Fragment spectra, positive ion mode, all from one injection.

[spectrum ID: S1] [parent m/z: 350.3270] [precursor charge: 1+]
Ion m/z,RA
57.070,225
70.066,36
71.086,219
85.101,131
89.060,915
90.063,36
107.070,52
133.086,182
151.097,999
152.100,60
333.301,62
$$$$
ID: Fragments: 151.097 C6H15O4+, 71.086 C5H11+, 57.070 C4H9+. Tentatively 2-[2-(2-tridecoxyethoxy)ethoxy]ethanol, CCCCCCCCCCCCCOCCOCCOCCO or a related isomer (C19H40O4, [M+NH4]+). Class: Organooxygen compounds. Confidence 0.59. Elutes at 5.0 min.
Candidates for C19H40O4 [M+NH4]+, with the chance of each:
- 0.59 2-[2-(2-tridecoxyethoxy)ethoxy]ethanol, CCCCCCCCCCCCCOCCOCCOCCO
- 0.07 2-[2-[2-(11-methyldodecoxy)ethoxy]ethoxy]ethanol, CC(C)CCCCCCCCCCOCCOCCOCCO
- 0.34 not listed

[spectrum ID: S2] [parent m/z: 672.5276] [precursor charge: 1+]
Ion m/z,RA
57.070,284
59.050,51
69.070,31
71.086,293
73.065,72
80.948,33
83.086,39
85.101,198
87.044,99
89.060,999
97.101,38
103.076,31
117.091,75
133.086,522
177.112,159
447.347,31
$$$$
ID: Assigned ions: 177.112 C8H17O4+, 133.086 C6H13O3+, 89.060 C4H9O2+, 85.101 C6H13+, 71.086 C5H11+, 57.070 C4H9+. Tentatively CCCCCCCCCCCCCCOCCOCCOCCOCCOCCOCCOCCOCCOCCOCCO or a related isomer (C34H70O11, [M+NH4]+). Class: Organooxygen compounds. Confidence 0.59. Elutes at 5.0 min.
Candidates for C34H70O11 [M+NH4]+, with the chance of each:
- 0.59 CCCCCCCCCCCCCCOCCOCCOCCOCCOCCOCCOCCOCCOCCOCCO
- 0.41 not listed

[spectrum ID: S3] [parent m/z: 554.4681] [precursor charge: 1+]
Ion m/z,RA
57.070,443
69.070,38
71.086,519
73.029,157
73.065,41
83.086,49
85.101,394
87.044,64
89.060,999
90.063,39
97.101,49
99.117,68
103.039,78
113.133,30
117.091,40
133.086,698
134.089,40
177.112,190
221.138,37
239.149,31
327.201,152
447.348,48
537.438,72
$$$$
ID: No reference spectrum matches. Formula: undetermined. Low-mass fragments fit 103.039 C4H7O3+, 99.117 C7H15+, 89.060 C4H9O2+, 87.044 C4H7O2+, 85.101 C6H13+, 73.029 C3H5O2+, 71.086 C5H11+, 57.070 C4H9+. Possible markers: 89.060 (polyethylene glycol unit). Elutes at 5.0 min.

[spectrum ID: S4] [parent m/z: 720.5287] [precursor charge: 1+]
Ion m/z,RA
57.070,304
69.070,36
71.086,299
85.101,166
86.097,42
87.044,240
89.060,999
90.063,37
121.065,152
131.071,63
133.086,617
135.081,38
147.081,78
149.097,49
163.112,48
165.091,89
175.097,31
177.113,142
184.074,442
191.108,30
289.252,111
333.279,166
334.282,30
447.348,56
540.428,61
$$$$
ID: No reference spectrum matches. Formula: undetermined. Low-mass fragments fit 131.071 C6H11O3+, 89.060 C4H9O2+, 87.044 C4H7O2+, 85.101 C6H13+, 71.086 C5H11+, 57.070 C4H9+. Possible markers: 89.060 (polyethylene glycol unit). Elutes at 5.0 min.

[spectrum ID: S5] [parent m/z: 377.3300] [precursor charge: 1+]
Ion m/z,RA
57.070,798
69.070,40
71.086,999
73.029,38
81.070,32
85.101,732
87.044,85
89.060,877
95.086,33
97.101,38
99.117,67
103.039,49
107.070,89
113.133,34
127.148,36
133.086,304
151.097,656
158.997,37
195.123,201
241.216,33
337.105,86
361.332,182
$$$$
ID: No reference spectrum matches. Formula: undetermined. Low-mass fragments fit 107.070 C4H11O3+, 99.117 C7H15+, 89.060 C4H9O2+, 87.044 C4H7O2+, 85.101 C6H13+, 71.086 C5H11+, 57.070 C4H9+. Possible markers: 89.060 (polyethylene glycol unit). Elutes at 5.0 min.

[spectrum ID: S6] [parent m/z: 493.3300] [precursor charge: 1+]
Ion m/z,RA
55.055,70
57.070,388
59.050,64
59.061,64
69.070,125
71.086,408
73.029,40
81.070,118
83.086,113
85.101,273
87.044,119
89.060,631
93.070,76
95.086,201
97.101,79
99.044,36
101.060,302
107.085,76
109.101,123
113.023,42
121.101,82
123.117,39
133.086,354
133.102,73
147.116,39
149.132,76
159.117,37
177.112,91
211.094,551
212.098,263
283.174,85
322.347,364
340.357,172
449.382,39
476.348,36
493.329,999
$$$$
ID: Ion formula probably C30H46NaO4+. This ion alone may not settle the call. Confidence 0.56. Elutes at 5.0 min.

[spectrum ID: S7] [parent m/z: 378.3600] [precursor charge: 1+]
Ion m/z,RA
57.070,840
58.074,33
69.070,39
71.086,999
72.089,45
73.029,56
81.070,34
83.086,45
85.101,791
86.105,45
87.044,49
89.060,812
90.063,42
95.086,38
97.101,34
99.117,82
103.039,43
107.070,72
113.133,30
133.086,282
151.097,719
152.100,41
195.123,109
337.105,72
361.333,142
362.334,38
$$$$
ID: Fragments: 361.333 C21H45O4+, 151.097 C6H15O4+, 99.117 C7H15+, 85.101 C6H13+, 71.086 C5H11+, 57.070 C4H9+. Ion C21H48NO4+, likely [M+NH4]+ of C21H44O4; structure open. Class: Organooxygen compounds. Confidence 0.90. Elutes at 5.0 min.
Candidates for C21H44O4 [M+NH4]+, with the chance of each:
- 0.51 2-[2-(2-pentadecoxyethoxy)ethoxy]ethanol, CCCCCCCCCCCCCCCOCCOCCOCCO
- 0.49 not listed

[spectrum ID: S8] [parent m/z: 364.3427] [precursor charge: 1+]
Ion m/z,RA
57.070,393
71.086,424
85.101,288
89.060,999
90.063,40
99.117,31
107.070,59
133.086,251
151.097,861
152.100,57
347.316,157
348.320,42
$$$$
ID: Main product ions: 151.097 C6H15O4+, 85.101 C6H13+, 71.086 C5H11+, 57.070 C4H9+. Tentatively 2-[2-(2-tetradecoxyethoxy)ethoxy]ethanol, CCCCCCCCCCCCCCOCCOCCOCCO or a related isomer (C20H42O4, [M+NH4]+). Class: Organooxygen compounds. Confidence 0.70. Elutes at 5.0 min.
Candidates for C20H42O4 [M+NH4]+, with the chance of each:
- 0.70 2-[2-(2-tetradecoxyethoxy)ethoxy]ethanol, CCCCCCCCCCCCCCOCCOCCOCCO
- 0.30 not listed

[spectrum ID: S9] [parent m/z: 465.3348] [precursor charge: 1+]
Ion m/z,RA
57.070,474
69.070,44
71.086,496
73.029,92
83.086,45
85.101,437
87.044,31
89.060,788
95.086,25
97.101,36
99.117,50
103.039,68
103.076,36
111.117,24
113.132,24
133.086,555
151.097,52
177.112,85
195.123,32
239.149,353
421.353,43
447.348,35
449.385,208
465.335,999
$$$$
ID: Ion formula probably C29H46NaO3+. This ion alone may not settle the call. Confidence 0.89. Elutes at 5.0 min.

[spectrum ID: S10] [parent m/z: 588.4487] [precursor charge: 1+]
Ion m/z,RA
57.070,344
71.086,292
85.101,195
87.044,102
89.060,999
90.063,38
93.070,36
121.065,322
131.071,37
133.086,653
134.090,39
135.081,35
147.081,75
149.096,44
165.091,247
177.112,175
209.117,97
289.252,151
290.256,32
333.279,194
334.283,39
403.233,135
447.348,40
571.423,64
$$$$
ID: Fragment formulas: 165.091 C10H13O2+, 121.065 C8H9O+, 71.086 C5H11+, 57.070 C4H9+. Tentatively CCCCCCCCCCCCc1ccc(OCCOCCOCCOCCOCCOCCOCCO)cc1 or a related isomer (C32H58O8, [M+NH4]+). Confidence 0.52. Elutes at 5.0 min.
Candidates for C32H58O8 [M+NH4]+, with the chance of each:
- 0.09 CCCCCCCCCCCCc1ccc(OCCOCCOCCOCCOCCOCCOCCO)cc1
- 0.03 CCCCCCCCCCC(C)c1ccc(OCCOCCOCCOCCOCCOCCOCCO)cc1 (in silico)
- 0.88 not listed

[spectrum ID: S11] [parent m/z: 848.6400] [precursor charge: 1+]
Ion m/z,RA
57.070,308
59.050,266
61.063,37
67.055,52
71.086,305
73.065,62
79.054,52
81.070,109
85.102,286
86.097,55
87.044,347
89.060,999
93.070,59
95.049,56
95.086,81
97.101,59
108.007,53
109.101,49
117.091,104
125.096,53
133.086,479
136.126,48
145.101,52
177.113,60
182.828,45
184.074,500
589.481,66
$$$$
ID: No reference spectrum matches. Formula: undetermined. Low-mass fragments fit 95.086 C7H11+, 89.060 C4H9O2+, 87.044 C4H7O2+, 85.102 C6H13+, 81.070 C6H9+, 71.086 C5H11+, 59.050 C3H7O+, 57.070 C4H9+. Possible markers: 89.060 (polyethylene glycol unit). Elutes at 5.0 min.

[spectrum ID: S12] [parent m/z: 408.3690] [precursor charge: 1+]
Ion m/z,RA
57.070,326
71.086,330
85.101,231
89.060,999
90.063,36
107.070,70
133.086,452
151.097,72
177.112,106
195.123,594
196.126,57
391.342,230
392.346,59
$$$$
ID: Assigned ions: 195.123 C8H19O5+, 71.086 C5H11+, 57.070 C4H9+. Tentatively 2-[2-[2-(2-tetradecoxyethoxy)ethoxy]ethoxy]ethanol, CCCCCCCCCCCCCCOCCOCCOCCOCCO or a related isomer (C22H46O5, [M+NH4]+). Class: Organooxygen compounds. Confidence 0.69. Elutes at 5.0 min.
Candidates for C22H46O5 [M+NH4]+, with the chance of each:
- 0.69 2-[2-[2-(2-tetradecoxyethoxy)ethoxy]ethoxy]ethanol, CCCCCCCCCCCCCCOCCOCCOCCOCCO
- 0.31 not listed

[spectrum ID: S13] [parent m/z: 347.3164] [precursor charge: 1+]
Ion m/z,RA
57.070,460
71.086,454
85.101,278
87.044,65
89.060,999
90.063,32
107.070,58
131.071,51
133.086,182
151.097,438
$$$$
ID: Assigned ions: 151.097 C6H15O4+, 85.101 C6H13+, 71.086 C5H11+, 57.070 C4H9+. [M+H]+ of C20H42O4; probably 2-[2-(2-tetradecoxyethoxy)ethoxy]ethanol, CCCCCCCCCCCCCCOCCOCCOCCO or a near isomer. Class: Organooxygen compounds. Confidence 0.71. Elutes at 5.0 min.
Candidates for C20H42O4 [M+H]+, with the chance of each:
- 0.71 2-[2-(2-tetradecoxyethoxy)ethoxy]ethanol, CCCCCCCCCCCCCCOCCOCCOCCO
- 0.29 not listed

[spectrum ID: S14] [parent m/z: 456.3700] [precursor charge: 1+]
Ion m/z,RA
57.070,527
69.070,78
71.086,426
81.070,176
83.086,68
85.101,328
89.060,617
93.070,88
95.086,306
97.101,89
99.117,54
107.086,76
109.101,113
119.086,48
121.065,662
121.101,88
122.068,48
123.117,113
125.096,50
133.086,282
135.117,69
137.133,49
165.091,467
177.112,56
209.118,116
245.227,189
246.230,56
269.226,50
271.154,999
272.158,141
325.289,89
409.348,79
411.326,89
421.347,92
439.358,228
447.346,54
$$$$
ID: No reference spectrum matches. Formula: undetermined. Low-mass fragments fit 123.117 C9H15+, 109.101 C8H13+, 95.086 C7H11+, 89.060 C4H9O2+, 85.101 C6H13+, 81.070 C6H9+, 71.086 C5H11+, 57.070 C4H9+. Possible markers: 89.060 (polyethylene glycol unit). Elutes at 5.0 min.

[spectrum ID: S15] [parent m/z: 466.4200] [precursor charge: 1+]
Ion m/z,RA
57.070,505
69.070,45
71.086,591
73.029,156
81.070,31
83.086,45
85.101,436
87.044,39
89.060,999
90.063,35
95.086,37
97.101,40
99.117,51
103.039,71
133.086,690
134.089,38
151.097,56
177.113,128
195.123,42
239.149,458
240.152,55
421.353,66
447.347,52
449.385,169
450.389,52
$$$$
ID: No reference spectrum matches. Formula: undetermined. Low-mass fragments fit 103.039 C4H7O3+, 99.117 C7H15+, 89.060 C4H9O2+, 85.101 C6H13+, 73.029 C3H5O2+, 71.086 C5H11+, 57.070 C4H9+. Possible markers: 89.060 (polyethylene glycol unit). Elutes at 5.0 min.

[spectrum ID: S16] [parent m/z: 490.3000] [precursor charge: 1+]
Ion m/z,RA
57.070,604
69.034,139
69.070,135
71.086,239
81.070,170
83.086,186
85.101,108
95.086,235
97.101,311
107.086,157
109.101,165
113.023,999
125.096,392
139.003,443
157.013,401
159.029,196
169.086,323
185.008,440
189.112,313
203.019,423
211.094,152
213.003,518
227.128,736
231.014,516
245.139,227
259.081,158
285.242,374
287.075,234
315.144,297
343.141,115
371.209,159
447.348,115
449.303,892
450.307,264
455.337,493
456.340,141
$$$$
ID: Ion C24H44NO9+, likely [M+NH4]+ of C24H40O9; structure open. Class: Carboxylic acids and derivatives. A better scan would help confirm this. Confidence 0.87. Elutes at 5.0 min.

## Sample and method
Sample origin: Homo sapiens
Mass spectrometer: Q Exactive
Time: day 2
Extract: ethanol-water (9:1)
Material: feces
Method: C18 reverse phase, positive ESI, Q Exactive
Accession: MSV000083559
